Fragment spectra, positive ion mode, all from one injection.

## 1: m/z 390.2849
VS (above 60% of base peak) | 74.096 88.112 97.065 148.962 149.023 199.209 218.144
Best ion formula, uncertain: C20H40NO6+. Another ion of the same compound would help confirm this. The spectrum may be mixed. Retention time: 29.4 min. Collision energy 30.
Fragment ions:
74.096 C4H12N+
88.112 C5H14N+
97.065 C6H9O+
149.023 C8H5O3+

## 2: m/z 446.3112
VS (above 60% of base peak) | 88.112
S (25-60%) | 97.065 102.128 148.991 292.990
Best ion formula, uncertain: C23H44NO7+. A better scan would help confirm this. The spectrum may be mixed. Retention time: 29.4 min. Collision energy 30.
Fragment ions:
88.112 C5H14N+
97.065 C6H9O+
102.128 C6H16N+

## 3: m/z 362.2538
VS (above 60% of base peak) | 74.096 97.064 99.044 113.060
Best ion formula, uncertain: C18H36NO6+. A better scan would help confirm this. The spectrum may be mixed. Retention time: 29.4 min. Collision energy 30.
Fragment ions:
74.096 C4H12N+
97.064 C6H9O+
99.044 C5H7O2+
113.060 C6H9O2+

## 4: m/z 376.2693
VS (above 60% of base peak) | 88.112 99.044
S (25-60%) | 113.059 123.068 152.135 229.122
Best ion formula, uncertain: C19H38NO6+. A better scan would help confirm this. The spectrum may be mixed. Retention time: 29.4 min. Collision energy 30.
Fragment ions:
88.112 C5H14N+
99.044 C5H7O2+
113.059 C6H9O2+
123.068 C7H9NO+•

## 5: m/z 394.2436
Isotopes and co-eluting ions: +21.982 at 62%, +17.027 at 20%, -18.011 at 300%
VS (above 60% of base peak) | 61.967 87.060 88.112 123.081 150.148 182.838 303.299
Best ion formula, uncertain: C18H36NO8+. Another ion of the same compound would help confirm this. Much of the strong signal is not assigned to this ion. Retention time: 29.4 min. Collision energy 30.

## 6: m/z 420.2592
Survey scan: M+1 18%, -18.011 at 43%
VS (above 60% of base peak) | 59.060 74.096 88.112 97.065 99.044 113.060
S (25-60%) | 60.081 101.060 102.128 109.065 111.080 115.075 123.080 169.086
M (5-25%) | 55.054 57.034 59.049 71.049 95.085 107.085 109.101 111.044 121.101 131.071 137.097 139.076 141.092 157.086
Best ion formula, uncertain: C20H38NO8+. Retention time: 29.4 min. Collision energy 30.
Fragment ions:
55.054 C4H7+
57.034 C3H5O+
59.049 C3H7O+
71.049 C4H7O+
95.085 C7H11+
97.065 C6H9O+
99.044 C5H7O2+
101.060 C5H9O2+
107.085 C8H11+
109.065 C7H9O+
109.101 C8H13+
111.044 C6H7O2+
111.080 C7H11O+
113.060 C6H9O2+
115.075 C6H11O2+
121.101 C9H13+
123.080 C8H11O+
131.071 C6H11O3+
137.097 C9H13O+
139.076 C8H11O2+
141.092 C8H13O2+
157.086 C8H13O3+
169.086 C9H13O3+

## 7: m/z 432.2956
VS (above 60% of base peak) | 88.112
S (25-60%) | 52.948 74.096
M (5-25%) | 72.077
Best ion formula, uncertain: C22H42NO7+. A better scan would help confirm this. The spectrum may be mixed. Retention time: 29.4 min. Collision energy 30.
Fragment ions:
74.096 C4H12N+
88.112 C5H14N+

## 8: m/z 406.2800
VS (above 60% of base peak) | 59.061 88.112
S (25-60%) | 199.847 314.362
Best ion formula, uncertain: C20H40NO7+. A better scan would help confirm this. Much of the strong signal is not assigned to this ion. The spectrum may be mixed. Retention time: 29.4 min. Collision energy 30.

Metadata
Organism: Caenorhabditis elegans
Acquired on: Thermo Orbitrap ID-X Tribrid
Genotype: osm-8(dr170) mutant
Medium: NGM plates with OP50, 51 mM NaCl
Material: whole worms (day 1 adults)
Method: positive mode lipidomics, C18
Time: day 1 adult
Run details: sample source: C.Elegans tissue
Study: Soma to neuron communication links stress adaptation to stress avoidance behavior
